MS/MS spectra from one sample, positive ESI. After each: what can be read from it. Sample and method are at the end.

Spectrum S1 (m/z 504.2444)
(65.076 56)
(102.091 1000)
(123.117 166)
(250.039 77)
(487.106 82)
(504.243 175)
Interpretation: Small ions: 123.117 C9H15+, 102.091 C5H12NO+. It comes off at 153 s.

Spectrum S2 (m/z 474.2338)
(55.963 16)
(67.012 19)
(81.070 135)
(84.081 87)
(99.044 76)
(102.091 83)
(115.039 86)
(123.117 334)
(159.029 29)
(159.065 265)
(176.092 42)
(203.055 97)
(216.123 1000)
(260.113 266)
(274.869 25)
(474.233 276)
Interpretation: Tentative composition C22H36NO10+. (p = 0.70). It comes off at 154 s.
Peak assignments: 474.233 = precursor; 260.113 = C11H18NO6+; 216.123 = C10H18NO4+; 203.055 = C8H11O6+; 176.092 = C7H14NO4+; 159.065 = C7H11O4+; 123.117 = C9H15+; 115.039 = C5H7O3+; 102.091 = C5H12NO+; 99.044 = C5H7O2+; 84.081 = C5H10N+; 81.070 = C6H9+

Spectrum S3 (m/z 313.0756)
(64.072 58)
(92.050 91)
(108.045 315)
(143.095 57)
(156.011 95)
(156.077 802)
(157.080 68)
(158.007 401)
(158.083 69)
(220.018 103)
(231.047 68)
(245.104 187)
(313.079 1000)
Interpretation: Formula candidates: C9H14N4NaO7+ 0.53. Top candidate: [M+Na]+ of C9H14N4O7. If C9H14N4NaO7+: main product ions: 231.047 C7H12NaO7+, 220.018 C3H7N3NaO7+, 158.007 C3H5NNaO5+, 156.077 C6H10N3O2+, 108.045 C6H6NO+, 92.050 C6H6N+. It comes off at 198 s.

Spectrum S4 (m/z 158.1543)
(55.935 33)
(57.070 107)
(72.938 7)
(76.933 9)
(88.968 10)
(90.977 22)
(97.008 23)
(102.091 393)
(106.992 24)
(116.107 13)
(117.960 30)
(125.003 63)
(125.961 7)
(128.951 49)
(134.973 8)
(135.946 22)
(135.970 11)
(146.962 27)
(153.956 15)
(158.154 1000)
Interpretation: Likely formula C9H19NO ([M+H]+, ion C9H20NO+). (p = 0.89). It comes off at 238 s.
Peak assignments: 158.154 = precursor; 102.091 = C5H12NO+; 57.070 = C4H9+
Ranked candidates for C9H19NO [M+H]+: 3-methyl-N-(2-methylpropyl)butanamide, CC(C)CNC(=O)CC(C)C (6%); N-(2-methylpropyl)pentanamide, CCCCC(=O)NCC(C)C (6%); N,N-dibutylformamide, CCCCN(C=O)CCCC (5%); something else (83%)

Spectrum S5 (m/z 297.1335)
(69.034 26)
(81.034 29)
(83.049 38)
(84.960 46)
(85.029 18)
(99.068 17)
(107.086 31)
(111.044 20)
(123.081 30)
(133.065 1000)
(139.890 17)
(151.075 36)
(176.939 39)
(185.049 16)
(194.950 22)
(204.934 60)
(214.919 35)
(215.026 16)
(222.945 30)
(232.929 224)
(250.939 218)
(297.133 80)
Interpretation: Likely formula C15H20O6 ([M+H]+, ion C15H21O6+). (p = 0.85). It comes off at 241 s.
Peak assignments: 297.133 = precursor; 133.065 = C9H9O+

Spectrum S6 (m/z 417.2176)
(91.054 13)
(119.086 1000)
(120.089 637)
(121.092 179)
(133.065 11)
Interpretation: Small ions: 119.086 C9H11+. Formula candidates: C26H29N2O3+ 0.66. Top candidate: [M+H]+ of C26H28N2O3. It comes off at 282 s.

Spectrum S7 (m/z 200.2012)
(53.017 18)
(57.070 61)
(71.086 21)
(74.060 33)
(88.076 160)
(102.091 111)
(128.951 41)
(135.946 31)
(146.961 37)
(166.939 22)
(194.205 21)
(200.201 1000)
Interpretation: [M+H]+ of C12H25NO; a weak lead is Dodecanamide, CCCCCCCCCCCC(N)=O or something close to it. (p = 0.60). It comes off at 303 s.
Peak assignments: 200.201 = precursor; 102.091 = C5H12NO+; 88.076 = C4H10NO+; 74.060 = C3H8NO+; 71.086 = C5H11+; 57.070 = C4H9+
Ranked candidates for C12H25NO [M+H]+: Dodecanamide, CCCCCCCCCCCC(N)=O (60%); something else (40%)

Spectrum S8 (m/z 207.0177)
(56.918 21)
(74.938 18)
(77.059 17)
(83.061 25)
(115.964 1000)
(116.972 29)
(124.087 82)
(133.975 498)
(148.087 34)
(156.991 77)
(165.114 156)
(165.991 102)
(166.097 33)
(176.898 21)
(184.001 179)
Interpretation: Unassigned. It comes off at 462 s.

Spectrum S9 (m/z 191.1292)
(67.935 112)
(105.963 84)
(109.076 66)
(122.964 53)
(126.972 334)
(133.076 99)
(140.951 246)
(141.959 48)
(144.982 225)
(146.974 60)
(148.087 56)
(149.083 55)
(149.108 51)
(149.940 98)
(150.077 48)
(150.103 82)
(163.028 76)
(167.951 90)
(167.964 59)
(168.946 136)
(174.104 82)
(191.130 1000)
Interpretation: Tentative composition C10H15N4+. This spectrum alone may not be enough to confirm it. It comes off at 616 s.

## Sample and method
Acquired on: Q Exactive
Sample metadata: run type: blank
Data set: Bacteriophage
Tags: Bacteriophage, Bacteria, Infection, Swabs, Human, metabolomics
